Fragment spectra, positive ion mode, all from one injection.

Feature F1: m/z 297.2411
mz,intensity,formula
55.055,6,C4H7+
67.055,21,C5H7+
69.070,8,C5H9+
79.055,5,C6H7+
81.070,41,C6H9+
93.070,22,C7H9+
95.086,44,C7H11+
97.065,5,C6H9O+
107.085,10,C8H11+ (C10H22O3 lost)
109.101,34,C8H13+ (C10H20O3 lost)
111.080,8,C7H11O+ (C11H22O2 lost)
114.091,8,
119.086,7,C9H11+ (C9H22O3 lost)
121.101,10,C9H13+ (C9H20O3 lost)
123.117,17,C9H15+ (C9H18O3 lost)
125.060,6,C7H9O2+ (C11H24O lost)
131.085,14,C10H11+ (C8H22O3 lost)
133.100,6,C10H13+ (C8H20O3 lost)
135.117,8,C10H15+ (C8H18O3 lost)
137.133,6,C10H17+ (C8H16O3 lost)
145.101,7,C11H13+ (C7H20O3 lost)
147.116,9,C11H15+ (C7H18O3 lost)
149.023,32,
149.131,6,
159.117,6,C12H15+ (C6H18O3 lost)
167.107,7,C10H15O2+ (C8H18O lost)
173.131,7,
175.111,7,
197.132,9,
215.143,28,
217.123,6,
233.153,100,
234.156,10,
269.116,7,
279.231,7,C18H31O2+ (H2O lost)
291.686,5,
-> Composition C18H33O3+; not identified further. RT = 496 s

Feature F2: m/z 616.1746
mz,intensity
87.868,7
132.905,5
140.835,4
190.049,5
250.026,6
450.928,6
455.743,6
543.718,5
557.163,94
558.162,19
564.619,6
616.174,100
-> Ranked ion formulas (unconfirmed): C28H30N3O13+ 0.12. RT = 497 s

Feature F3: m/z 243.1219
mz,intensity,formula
55.055,10,C4H7+ (C8H12O5 lost)
67.055,9,C5H7+ (C7H12O5 lost)
69.070,8,C5H9+ (C7H10O5 lost)
79.055,12,C6H7+ (C6H12O5 lost)
81.070,39,C6H9+ (C6H10O5 lost)
83.086,23,C6H11+ (C6H8O5 lost)
91.054,22,C7H7+ (C5H12O5 lost)
93.070,32,C7H9+ (C5H10O5 lost)
95.086,33,C7H11+ (C5H8O5 lost)
99.008,22,C4H3O3+ (C8H16O2 lost)
105.070,12,C8H9+ (C4H10O5 lost)
107.049,11,C7H7O+ (C5H12O4 lost)
107.086,24,C8H11+ (C4H8O5 lost)
109.029,10,C6H5O2+ (C6H14O3 lost)
109.101,24,C8H13+ (C4H6O5 lost)
111.081,22,C7H11O+ (C5H8O4 lost)
119.086,32,C9H11+ (C3H8O5 lost)
121.065,21,C8H9O+ (C4H10O4 lost)
121.101,22,C9H13+ (C3H6O5 lost)
131.086,12,C10H11+ (C2H8O5 lost)
133.101,100,C10H13+ (C2H6O5 lost)
139.076,10,C8H11O2+ (C4H8O3 lost)
143.085,23,C11H11+ (CH8O5 lost)
145.101,22,C11H13+ (CH6O5 lost)
151.112,36,C10H15O+ (C2H4O4 lost)
161.096,59,C11H13O+ (CH6O4 lost)
163.112,22,C11H15O+ (CH4O4 lost)
179.107,25,C11H15O2+ (CH2O2 + H2O lost)
181.086,21,C10H13O3+ (C2H6O2 lost)
181.122,11,C11H17O2+ (CH2O3 lost)
182.089,52,
183.090,11,
189.091,8,C12H13O2+ (3 H2O lost)
197.134,8,
207.102,10,C12H15O3+ (2 H2O lost)
207.137,8,
-> Likely formula C12H18O5 ([M+H]+, ion C12H19O5+). RT = 497 s

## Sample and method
Listed for the study as a whole: Bacteria, Fungi
Mass spectrometer: Q Exactive Plus
Preparation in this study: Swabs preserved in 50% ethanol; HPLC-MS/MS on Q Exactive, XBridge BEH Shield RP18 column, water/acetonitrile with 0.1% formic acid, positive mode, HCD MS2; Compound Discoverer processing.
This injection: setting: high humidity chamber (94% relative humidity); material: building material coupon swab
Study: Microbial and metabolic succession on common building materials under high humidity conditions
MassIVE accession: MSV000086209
